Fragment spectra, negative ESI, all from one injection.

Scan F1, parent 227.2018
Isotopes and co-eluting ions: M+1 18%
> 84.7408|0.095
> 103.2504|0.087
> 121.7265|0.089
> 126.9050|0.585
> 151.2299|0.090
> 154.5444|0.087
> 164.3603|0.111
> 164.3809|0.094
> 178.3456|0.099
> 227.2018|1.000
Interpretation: Ion formula C14H27O2-; adduct and structure open. This scan alone may not settle the call. RT = 2.0 min Energy setting: 77.

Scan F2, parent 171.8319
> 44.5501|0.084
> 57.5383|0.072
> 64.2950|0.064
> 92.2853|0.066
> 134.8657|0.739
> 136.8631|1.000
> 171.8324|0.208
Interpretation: Reads as inorganic or metal-containing ion. This scan alone may not settle the call. Estimated probability 0.78. RT = 2.1 min Energy setting: 77.

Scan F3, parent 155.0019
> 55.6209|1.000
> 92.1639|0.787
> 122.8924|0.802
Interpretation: Tentative composition C3H7O5S-. This scan alone may not settle the call. Much of the strong signal is not assigned to this ion. RT = 2.0 min Energy setting: 77.

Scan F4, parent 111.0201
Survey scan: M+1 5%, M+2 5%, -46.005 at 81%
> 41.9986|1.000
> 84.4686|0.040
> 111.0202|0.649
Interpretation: Ion formula C4H3N2O2-; adduct and structure open. This scan alone may not settle the call. Estimated probability 0.98. RT = 2.0 min Energy setting: 77.

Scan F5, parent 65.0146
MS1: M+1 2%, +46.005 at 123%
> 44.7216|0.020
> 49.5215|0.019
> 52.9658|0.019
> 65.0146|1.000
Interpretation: Ion formula C3HN2-; adduct and structure open. This ion alone may not settle the call. RT = 2.0 min Energy setting: 77.

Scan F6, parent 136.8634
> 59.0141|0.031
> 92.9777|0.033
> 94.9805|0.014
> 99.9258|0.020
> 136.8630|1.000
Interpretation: Reads as inorganic or metal-containing ion. This scan alone may not settle the call. Estimated probability 0.78. RT = 1.9 min Energy setting: 77.

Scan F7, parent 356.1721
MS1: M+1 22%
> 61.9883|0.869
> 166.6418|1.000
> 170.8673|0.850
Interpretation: Tentative composition C17H26NO7-. This ion alone may not settle the call. Much of the strong signal is not assigned to this ion. RT = 1.9 min Energy setting: 77.

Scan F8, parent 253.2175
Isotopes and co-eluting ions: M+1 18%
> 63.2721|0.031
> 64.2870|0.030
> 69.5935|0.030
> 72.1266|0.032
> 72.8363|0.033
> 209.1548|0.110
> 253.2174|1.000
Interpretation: Ion formula C16H29O2-; adduct and structure open. This scan alone may not settle the call. RT = 2.0 min Energy setting: 77.

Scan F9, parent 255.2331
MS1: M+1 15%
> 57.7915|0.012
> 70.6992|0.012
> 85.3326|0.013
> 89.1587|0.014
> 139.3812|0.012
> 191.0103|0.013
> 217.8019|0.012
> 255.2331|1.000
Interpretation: Ion formula C16H31O2-; adduct and structure open. This scan alone may not settle the call. RT = 2.0 min Energy setting: 77.

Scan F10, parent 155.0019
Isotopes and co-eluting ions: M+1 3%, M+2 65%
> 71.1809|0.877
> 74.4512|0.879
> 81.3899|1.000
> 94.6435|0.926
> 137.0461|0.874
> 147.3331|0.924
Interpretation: Tentative composition C3H7O5S-. This scan alone may not settle the call. Much of the strong signal is not assigned to this ion. RT = 2.0 min Energy setting: 77.

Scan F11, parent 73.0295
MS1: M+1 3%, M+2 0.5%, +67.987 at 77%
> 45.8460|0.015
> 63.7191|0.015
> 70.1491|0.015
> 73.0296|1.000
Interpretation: Ion formula C3H5O2-; adduct and structure open. This scan alone may not settle the call. RT = 2.0 min Energy setting: 77.

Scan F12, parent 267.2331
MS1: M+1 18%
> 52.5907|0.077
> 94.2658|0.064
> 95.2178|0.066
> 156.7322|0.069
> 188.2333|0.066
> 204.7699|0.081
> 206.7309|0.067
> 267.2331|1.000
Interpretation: Tentative composition C17H31O2-. This scan alone may not settle the call. RT = 2.0 min Energy setting: 77.

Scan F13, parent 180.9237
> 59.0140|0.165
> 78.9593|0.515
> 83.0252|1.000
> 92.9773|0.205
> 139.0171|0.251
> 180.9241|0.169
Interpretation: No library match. No formula scored well. RT = 2.0 min Energy setting: 77.

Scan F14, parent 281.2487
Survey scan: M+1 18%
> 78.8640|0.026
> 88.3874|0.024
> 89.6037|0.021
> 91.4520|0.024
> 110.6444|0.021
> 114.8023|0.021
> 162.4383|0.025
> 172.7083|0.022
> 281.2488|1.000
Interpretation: Ion formula C18H33O2-; adduct and structure open. This scan alone may not settle the call. RT = 2.0 min Energy setting: 77.

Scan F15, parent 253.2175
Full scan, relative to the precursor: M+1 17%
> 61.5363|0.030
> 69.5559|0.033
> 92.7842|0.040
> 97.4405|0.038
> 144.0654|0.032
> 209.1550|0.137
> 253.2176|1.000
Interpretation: Ion formula C16H29O2-; adduct and structure open. This scan alone may not settle the call. RT = 2.0 min Energy setting: 77.

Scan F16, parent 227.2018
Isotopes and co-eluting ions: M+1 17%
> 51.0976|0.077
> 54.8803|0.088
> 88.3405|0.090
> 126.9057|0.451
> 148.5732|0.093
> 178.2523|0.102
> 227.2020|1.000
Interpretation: Ion formula C14H27O2-; adduct and structure open. This scan alone may not settle the call. RT = 2.1 min Energy setting: 77.

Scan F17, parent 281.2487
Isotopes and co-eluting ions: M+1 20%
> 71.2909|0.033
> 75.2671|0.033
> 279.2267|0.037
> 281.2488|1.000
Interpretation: Tentative composition C18H33O2-. This scan alone may not settle the call. RT = 2.0 min Energy setting: 77.

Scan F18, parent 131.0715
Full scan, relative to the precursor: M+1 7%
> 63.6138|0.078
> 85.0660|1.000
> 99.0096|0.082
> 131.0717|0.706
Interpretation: Ion formula C6H11O3-; adduct and structure open. Estimated probability 1.00. RT = 2.0 min Energy setting: 77.

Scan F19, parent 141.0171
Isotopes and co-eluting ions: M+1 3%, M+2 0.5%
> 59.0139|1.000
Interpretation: Tentative composition C4H6NaO4-. This ion alone may not settle the call. Estimated probability 0.89. RT = 2.0 min Energy setting: 77.

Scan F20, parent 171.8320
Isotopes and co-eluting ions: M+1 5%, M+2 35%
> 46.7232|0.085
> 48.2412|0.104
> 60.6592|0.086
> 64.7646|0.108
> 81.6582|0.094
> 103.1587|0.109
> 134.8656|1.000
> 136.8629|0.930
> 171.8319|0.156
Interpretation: Reads as inorganic or metal-containing ion. This scan alone may not settle the call. Estimated probability 0.78. RT = 1.9 min Energy setting: 77.

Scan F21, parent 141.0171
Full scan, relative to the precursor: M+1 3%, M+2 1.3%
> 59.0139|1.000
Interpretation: Tentative composition C4H6NaO4-. This ion alone may not settle the call. Estimated probability 0.82. RT = 1.9 min Energy setting: 77.

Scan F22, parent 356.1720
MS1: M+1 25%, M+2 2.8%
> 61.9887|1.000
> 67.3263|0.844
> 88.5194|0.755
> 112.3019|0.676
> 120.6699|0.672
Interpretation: Tentative composition C17H26NO7-. This ion alone may not settle the call. Much of the strong signal is not assigned to this ion. RT = 2.1 min Energy setting: 77.

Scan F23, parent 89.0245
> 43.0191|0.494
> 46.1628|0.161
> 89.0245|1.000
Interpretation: Ion formula C3H5O3-; adduct and structure open. This scan alone may not settle the call. Estimated probability 0.98. RT = 2.0 min Energy setting: 77.

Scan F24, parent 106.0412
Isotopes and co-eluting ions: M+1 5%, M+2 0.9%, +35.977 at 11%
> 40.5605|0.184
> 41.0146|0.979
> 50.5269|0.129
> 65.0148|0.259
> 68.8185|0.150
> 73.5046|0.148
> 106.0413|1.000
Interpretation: Ion C5H4N3-, likely [M-H]- of C5H5N3; structure open. Estimated probability 0.90. RT = 2.1 min Energy setting: 77.
Candidates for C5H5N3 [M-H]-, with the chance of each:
5-ethynyl-1H-imidazol-2-amine, C#Cc1cnc(N)[nH]1 (0.11)
CC(CC#N)=NC#N (in silico) (0.04)
none of these (0.85)

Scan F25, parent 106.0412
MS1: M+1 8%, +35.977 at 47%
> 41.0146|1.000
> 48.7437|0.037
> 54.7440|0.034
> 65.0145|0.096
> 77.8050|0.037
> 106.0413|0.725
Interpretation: Ion C5H4N3-, likely [M-H]- of C5H5N3; structure open. Estimated probability 0.89. RT = 1.9 min Energy setting: 77.
Candidates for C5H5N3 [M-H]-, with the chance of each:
5-ethynyl-1H-imidazol-2-amine, C#Cc1cnc(N)[nH]1 (0.11)
CC(CC#N)=NC#N (in silico) (0.04)
none of these (0.85)

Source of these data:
Source: Escherichia coli
MS platform: Thermo Orbitrap Exploris 240
Strain: clinical isolate
Material: bacterial cell pellet
Time: 2 h
Treatment: untreated growth control
Sample: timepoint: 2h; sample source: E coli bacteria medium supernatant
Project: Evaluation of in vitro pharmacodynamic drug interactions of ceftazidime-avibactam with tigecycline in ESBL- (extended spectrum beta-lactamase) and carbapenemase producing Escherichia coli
